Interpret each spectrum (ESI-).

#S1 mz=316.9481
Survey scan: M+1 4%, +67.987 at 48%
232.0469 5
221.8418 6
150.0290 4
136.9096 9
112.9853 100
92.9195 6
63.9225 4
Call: Reads as inorganic or metal-containing ion. Observed at 7.0 min. CE 35.

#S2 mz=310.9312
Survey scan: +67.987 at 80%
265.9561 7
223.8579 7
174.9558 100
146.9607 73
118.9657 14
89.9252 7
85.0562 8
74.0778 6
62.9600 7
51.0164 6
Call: Reads as inorganic or metal-containing ion. Observed at 7.0 min. CE 35.

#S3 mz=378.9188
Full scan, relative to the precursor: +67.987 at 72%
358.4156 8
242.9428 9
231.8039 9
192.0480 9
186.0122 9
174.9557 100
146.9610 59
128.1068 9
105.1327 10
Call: Reads as inorganic or metal-containing ion. Observed at 7.0 min. CE 35.

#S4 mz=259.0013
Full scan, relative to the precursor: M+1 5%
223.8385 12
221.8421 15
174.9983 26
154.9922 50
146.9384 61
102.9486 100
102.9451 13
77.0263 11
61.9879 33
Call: Reads as inorganic or metal-containing ion. Observed at 7.0 min. CE 35.

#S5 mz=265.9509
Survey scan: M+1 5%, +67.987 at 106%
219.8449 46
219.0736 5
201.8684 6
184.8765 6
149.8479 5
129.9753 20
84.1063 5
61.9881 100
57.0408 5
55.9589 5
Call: Reads as salt cluster ion (C3H3NO9Na3-). Observed at 7.0 min. CE 35.

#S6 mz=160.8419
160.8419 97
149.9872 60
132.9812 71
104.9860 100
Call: Reads as inorganic or metal-containing ion. This scan alone may not settle the call. Observed at 7.0 min. CE 35.

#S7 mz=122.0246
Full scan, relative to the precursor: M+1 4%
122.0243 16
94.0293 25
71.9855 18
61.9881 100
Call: Ion formula probably C6H4NO2-. This scan alone may not settle the call. Some main peaks are unassigned, so the spectrum may be mixed. Observed at 7.1 min. CE 35.

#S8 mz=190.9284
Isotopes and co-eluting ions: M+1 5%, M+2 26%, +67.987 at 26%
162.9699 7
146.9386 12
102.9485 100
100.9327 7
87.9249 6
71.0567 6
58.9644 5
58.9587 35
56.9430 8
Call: Reads as inorganic or metal-containing ion. Observed at 7.1 min. CE 35.

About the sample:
Source: Vibrio cholerae
Instrument: Thermo Fusion Orbitrap
Study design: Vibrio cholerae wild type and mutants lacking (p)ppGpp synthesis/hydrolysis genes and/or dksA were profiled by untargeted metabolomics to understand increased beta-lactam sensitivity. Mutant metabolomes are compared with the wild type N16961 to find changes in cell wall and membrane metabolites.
Strain: N16961 background
Material: bacterial cells
Method: rp neg
This injection: factor: mutanat; sample source: Bacterial origin
Data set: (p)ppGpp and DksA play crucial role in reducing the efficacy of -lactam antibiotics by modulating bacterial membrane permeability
